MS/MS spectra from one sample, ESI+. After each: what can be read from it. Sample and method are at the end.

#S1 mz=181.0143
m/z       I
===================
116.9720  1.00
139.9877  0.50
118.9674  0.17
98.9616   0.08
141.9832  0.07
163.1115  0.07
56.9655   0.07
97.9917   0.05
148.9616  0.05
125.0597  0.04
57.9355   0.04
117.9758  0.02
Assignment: Reads as inorganic or metal-containing ion. Estimated probability 0.80. tR 3377 s.

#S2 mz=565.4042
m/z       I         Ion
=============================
469.1175  1.00
119.0856  0.79      C9H11+
133.1010  0.71      C10H13+
121.1012  0.68      C9H13+
145.1009  0.68      C11H13+
525.1806  0.65
95.0859   0.59      C7H11+
107.0858  0.56      C8H11+
157.1010  0.52      C12H13+
105.0701  0.50      C8H9+
239.0466  0.49
81.0703   0.47      C6H9+
57.0706   0.47      C4H9+
89.0600   0.46
93.0702   0.44      C7H9+
171.1171  0.43      C13H15+
173.1320  0.42      C13H17+
109.1014  0.42      C8H13+
219.1742  0.41      C15H23O+
159.1167  0.39      C12H15+
69.0705   0.37      C5H9+
83.0497   0.36      C5H7O+
131.0856  0.35      C10H11+
135.1167  0.35      C10H15+
143.0856  0.34      C11H11+
197.1319  0.31      C15H17+
413.0562  0.27
147.1169  0.25      C11H15+
83.0858   0.25      C6H11+
209.1323  0.23      C16H17+
133.0861  0.22
123.1171  0.22      C9H15+
221.1533  0.21      C14H21O2+
165.0910  0.21      C10H13O2+
223.1485  0.21      C17H19+
211.1478  0.20      C16H19+
Assignment: C40H53O2+; most likely C40H52O2 as [M+H]+. No structure assigned. Estimated probability 0.83. tR 3378 s.

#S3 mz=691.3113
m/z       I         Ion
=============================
691.3127  1.00      precursor
219.1741  0.88      C15H23O+
212.1181  0.49
57.0706   0.42      C4H9+
147.1166  0.39      C11H15+
234.1852  0.21
220.1782  0.12
260.1627  0.09
105.0702  0.09      C8H9+
91.0545   0.08      C7H7+
95.0859   0.07      C7H11+
184.0735  0.07
338.2851  0.07
81.0703   0.06      C6H9+
195.0924  0.05
133.1014  0.05      C10H13+
109.1014  0.05      C8H13+
89.0602   0.05
335.2108  0.04
88.0219   0.04
474.3503  0.04
148.1201  0.04
161.1323  0.04      C12H17+
93.0704   0.04      C7H9+
235.1880  0.04
135.1170  0.04      C10H15+
119.0856  0.03
219.1522  0.03
133.0856  0.03
289.2167  0.03
67.0549   0.03
83.0494   0.03
213.1208  0.03
310.2200  0.02
123.1169  0.02
499.0807  0.02
Assignment: Best ion formula, uncertain: C34H54NaO9P2+. Another ion of the same compound would help confirm this. Estimated probability 0.60. tR 3377 s.

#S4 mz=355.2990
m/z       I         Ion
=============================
219.1740  1.00      C15H23O+
253.1580  0.42
95.0859   0.39      C7H11+
81.0704   0.35      C6H9+
73.0473   0.30
157.0647  0.27      C11H9O+
109.1014  0.25      C8H13+
83.0860   0.25      C6H11+
91.0580   0.25
69.0705   0.24      C5H9+
121.1012  0.23      C9H13+
285.0097  0.23
97.1015   0.22      C7H13+
107.0858  0.21      C8H11+
161.1322  0.20      C12H17+
355.3006  0.19      precursor
220.1771  0.16
93.0704   0.15      C7H9+
57.0706   0.15      C4H9+
159.1165  0.15      C12H15+
135.1166  0.14      C10H15+
229.1953  0.14      C17H25+
147.1166  0.14      C11H15+
119.0855  0.13      C9H11+
175.1479  0.13      C13H19+
149.1327  0.13      C11H17+
173.1324  0.12      C13H17+
189.1633  0.12      C14H21+
133.1009  0.12      C10H13+
85.0652   0.12      C5H9O+
123.1168  0.11      C9H15+
163.1477  0.11      C12H19+
111.1170  0.11      C8H15+
71.0860   0.10      C5H11+
67.0548   0.10      C5H7+
234.1846  0.10
Assignment: C25H39O+; most likely C25H38O as [M+H]+. No structure assigned. Estimated probability 0.77. tR 3379 s.

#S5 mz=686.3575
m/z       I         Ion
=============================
369.1820  1.00      C19H30O5P+
313.1194  0.39      C15H22O5P+
181.0257  0.36      C5H10O5P+
83.0496   0.34      C5H7O+
557.2065  0.27      C26H39O9P2+
613.2683  0.24      C30H47O9P2+
370.1852  0.21
283.1089  0.16      C14H20O4P+
614.2719  0.09
245.0935  0.09      C11H18O4P+
558.2092  0.07
669.3329  0.06      C34H55O9P2+
189.0311  0.06      C7H10O4P+
314.1231  0.06
57.0706   0.05      C4H9+
227.0465  0.05      C10H12O4P+
147.1167  0.04      C11H15+
501.1415  0.03
241.0614  0.03
219.1740  0.03
257.0578  0.03
383.1949  0.03
670.3380  0.03
284.1134  0.03
353.1870  0.02
231.0774  0.02
55.0549   0.02
289.2159  0.02
Assignment: C34H58NO9P2+; most likely C34H54O9P2 as [M+NH4]+. No structure assigned. Estimated probability 0.76. tR 3380 s.

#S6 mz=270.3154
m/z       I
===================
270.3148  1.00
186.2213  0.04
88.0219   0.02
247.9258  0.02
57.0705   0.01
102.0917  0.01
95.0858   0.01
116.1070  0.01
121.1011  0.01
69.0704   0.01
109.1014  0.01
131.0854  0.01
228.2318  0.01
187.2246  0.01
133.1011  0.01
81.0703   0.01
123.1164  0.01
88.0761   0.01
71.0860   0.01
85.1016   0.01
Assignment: Composition C18H40N+; not identified further. tR 3379 s.

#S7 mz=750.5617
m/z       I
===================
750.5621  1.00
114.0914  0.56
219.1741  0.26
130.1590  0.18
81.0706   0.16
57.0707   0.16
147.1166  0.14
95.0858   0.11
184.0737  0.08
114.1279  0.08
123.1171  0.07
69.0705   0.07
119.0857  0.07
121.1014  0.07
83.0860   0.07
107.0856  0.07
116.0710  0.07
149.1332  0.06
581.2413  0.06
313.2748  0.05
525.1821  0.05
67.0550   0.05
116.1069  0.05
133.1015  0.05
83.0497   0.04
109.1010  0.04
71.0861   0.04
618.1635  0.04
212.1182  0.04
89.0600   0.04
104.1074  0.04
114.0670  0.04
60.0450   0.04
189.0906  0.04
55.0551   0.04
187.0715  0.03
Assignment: Formula candidates: C40H81NO9P+ 0.21. Fragments with one fitting formula: 147.1166 C11H15+, 133.1015 C10H13+, 130.1590 C8H20N+, 123.1171 C9H15+, 121.1014 C9H13+, 119.0857 C9H11+, 116.1069 C6H14NO+, 116.0710 C5H10NO2+, 114.1279 C7H16N+, 114.0914 C6H12NO+, 109.1010 C8H13+, 107.0856 C8H11+, 104.1074 C5H14NO+, 95.0858 C7H11+, 89.0600 C4H9O2+, 83.0860 C6H11+, 83.0497 C5H7O+. tR 3377 s.

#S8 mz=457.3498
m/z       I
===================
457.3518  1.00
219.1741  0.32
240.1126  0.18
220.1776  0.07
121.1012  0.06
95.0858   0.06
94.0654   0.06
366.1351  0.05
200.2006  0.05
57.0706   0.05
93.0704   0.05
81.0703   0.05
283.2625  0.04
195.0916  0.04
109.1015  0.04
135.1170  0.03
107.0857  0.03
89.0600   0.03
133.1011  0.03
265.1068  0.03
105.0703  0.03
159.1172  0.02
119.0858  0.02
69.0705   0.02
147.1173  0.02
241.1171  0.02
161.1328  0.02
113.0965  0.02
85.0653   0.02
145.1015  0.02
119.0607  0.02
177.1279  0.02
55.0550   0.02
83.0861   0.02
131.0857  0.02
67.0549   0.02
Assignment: Formula candidates: C22H45N6O4+ 0.14. Fragments with one fitting formula: 161.1328 C12H17+, 159.1172 C12H15+, 147.1173 C11H15+, 145.1015 C11H13+, 135.1170 C10H15+, 133.1011 C10H13+, 121.1012 C9H13+, 119.0858 C9H11+, 119.0607 C7H7N2+, 113.0965 C7H13O+, 109.1015 C8H13+, 107.0857 C8H11+, 105.0703 C8H9+, 95.0858 C7H11+, 94.0654 C6H8N+, 93.0704 C7H9+, 89.0600 C4H9O2+, 85.0653 C5H9O+, 81.0703 C6H9+. tR 3377 s.

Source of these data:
Source: Nelumbo nucifera
Acquired on: Q Exactive
Study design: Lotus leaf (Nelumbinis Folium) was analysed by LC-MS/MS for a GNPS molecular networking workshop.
This injection: material: leaf; method: Q Exactive
Title: Workshop molecular network
Accession: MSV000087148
